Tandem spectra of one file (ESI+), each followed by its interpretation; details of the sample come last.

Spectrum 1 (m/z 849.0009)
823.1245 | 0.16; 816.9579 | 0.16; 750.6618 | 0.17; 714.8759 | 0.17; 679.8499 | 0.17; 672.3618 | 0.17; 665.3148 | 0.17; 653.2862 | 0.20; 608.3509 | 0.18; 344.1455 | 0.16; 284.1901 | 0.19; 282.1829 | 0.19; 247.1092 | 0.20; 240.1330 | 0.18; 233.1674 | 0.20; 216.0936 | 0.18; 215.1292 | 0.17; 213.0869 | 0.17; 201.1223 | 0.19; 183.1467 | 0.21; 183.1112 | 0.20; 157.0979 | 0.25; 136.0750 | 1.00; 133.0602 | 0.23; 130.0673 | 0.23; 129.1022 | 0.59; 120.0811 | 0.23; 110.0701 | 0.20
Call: Fragments with one fitting formula: 120.0811 C8H10N+. Commonly read as 120.0811 (phenylalanine immonium), though other structures fit. Retention time: 7.6 min.

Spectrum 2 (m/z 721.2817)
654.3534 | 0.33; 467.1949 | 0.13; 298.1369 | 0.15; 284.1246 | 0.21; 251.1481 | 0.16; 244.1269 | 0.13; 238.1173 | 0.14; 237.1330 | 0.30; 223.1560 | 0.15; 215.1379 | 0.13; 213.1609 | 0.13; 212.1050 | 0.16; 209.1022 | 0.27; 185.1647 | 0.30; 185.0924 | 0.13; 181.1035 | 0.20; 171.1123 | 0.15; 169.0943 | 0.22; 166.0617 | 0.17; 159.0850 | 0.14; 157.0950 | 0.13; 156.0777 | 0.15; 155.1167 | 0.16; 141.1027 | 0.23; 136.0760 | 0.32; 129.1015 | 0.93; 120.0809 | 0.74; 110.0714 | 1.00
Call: Ranked ion formulas (unconfirmed): C36H45N6O6S2+ (95% of fragment height). Fragments with one fitting formula: 141.1027 C7H13N2O+, 136.0760 C8H10NO+, 120.0809 C8H10N+. Commonly read as 136.0760 (tyrosine immonium), 120.0809 (phenylalanine immonium), though other structures fit. Retention time: 6.9 min.

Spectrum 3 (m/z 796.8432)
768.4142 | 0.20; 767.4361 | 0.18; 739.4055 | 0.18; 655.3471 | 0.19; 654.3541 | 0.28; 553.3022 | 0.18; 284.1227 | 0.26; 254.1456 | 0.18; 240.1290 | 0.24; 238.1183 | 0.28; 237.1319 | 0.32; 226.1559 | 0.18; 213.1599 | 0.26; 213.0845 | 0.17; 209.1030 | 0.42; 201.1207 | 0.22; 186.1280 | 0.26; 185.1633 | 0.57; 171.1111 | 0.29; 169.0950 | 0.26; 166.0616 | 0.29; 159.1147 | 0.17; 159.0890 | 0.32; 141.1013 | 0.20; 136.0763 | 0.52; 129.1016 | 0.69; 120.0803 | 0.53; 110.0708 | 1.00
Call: Fragments with one fitting formula: 136.0763 C8H10NO+, 120.0803 C8H10N+. Commonly read as 136.0763 (tyrosine immonium), 120.0803 (phenylalanine immonium), though other structures fit. Retention time: 6.8 min.

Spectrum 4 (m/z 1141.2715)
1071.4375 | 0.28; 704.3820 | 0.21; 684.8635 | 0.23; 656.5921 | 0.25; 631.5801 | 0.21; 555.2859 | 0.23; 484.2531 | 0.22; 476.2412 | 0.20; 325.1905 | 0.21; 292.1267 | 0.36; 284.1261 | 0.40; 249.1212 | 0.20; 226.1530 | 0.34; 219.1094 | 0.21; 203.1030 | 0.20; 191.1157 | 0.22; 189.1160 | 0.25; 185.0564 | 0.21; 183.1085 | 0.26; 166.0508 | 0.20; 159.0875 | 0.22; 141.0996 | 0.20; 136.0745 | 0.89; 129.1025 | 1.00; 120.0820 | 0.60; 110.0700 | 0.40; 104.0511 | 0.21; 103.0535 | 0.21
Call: No confident match or formula. Retention time: 6.6 min.

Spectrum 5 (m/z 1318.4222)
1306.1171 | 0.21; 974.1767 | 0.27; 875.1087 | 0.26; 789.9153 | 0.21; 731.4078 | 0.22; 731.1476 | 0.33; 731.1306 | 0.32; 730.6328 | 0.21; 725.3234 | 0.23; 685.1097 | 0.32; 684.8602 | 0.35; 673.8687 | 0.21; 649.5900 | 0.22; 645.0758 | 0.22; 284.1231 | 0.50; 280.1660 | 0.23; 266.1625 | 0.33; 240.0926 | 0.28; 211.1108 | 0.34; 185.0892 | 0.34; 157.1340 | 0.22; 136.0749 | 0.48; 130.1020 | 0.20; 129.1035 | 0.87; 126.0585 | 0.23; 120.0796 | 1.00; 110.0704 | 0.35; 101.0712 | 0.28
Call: Fragments with one fitting formula: 157.1340 C8H17N2O+, 101.0712 C4H9N2O+. Retention time: 6.6 min.

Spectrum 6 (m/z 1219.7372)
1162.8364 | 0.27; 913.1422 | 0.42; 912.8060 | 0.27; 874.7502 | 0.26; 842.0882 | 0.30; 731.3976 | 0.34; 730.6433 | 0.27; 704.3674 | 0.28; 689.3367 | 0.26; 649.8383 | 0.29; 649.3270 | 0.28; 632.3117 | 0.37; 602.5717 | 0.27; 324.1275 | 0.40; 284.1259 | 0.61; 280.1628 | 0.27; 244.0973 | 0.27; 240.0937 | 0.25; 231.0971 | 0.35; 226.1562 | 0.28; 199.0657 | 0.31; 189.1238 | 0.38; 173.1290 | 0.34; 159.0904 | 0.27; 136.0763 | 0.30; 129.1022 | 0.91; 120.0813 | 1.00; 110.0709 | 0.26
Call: Fragments with one fitting formula: 136.0763 C8H10NO+, 120.0813 C8H10N+. Commonly read as 136.0763 (tyrosine immonium), 120.0813 (phenylalanine immonium), though other structures fit. Retention time: 6.6 min.

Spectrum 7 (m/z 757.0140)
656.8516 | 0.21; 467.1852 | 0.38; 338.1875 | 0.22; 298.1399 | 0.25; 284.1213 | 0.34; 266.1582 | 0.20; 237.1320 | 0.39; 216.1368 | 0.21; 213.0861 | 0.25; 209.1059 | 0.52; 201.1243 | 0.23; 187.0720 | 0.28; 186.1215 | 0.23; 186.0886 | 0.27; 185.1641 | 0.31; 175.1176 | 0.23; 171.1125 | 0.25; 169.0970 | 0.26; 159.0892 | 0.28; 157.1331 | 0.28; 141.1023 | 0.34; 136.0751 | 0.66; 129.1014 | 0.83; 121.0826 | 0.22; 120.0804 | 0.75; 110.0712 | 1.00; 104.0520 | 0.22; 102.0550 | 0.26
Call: Fragments with one fitting formula: 120.0804 C8H10N+, 102.0550 C4H8NO2+. Commonly read as 120.0804 (phenylalanine immonium), though other structures fit. Retention time: 6.9 min.

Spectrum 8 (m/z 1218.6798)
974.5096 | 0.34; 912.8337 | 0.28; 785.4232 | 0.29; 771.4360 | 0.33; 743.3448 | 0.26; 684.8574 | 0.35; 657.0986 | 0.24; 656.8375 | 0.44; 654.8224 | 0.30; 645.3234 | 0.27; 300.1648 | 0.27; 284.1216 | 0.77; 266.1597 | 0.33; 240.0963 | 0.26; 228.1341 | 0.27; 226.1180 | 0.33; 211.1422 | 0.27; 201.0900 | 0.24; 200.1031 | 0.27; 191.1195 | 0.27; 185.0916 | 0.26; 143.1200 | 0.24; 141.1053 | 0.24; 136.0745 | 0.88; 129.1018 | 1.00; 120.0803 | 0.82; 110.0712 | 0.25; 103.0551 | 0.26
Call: Fragments with one fitting formula: 120.0803 C8H10N+, 103.0551 C8H7+. Commonly read as 120.0803 (phenylalanine immonium), though other structures fit. Retention time: 6.8 min.

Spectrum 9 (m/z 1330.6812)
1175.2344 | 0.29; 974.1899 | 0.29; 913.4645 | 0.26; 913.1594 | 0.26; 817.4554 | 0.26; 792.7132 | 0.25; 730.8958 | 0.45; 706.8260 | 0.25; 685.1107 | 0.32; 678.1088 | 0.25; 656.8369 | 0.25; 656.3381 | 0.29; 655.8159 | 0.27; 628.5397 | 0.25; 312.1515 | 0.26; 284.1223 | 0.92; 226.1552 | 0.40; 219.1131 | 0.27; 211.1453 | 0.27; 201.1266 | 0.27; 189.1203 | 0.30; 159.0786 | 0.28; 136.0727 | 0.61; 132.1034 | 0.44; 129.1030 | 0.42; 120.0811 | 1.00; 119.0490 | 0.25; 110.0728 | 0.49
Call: Fragments with one fitting formula: 129.1030 C6H13N2O+, 120.0811 C8H10N+. Commonly read as 120.0811 (phenylalanine immonium), though other structures fit. Retention time: 6.8 min.

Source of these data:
Organism or sample type: Homo sapiens
Instrument: maXis
Study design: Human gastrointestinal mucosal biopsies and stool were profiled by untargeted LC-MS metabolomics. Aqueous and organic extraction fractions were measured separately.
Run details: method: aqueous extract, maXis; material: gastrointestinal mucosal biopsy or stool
Dataset: Human dataset
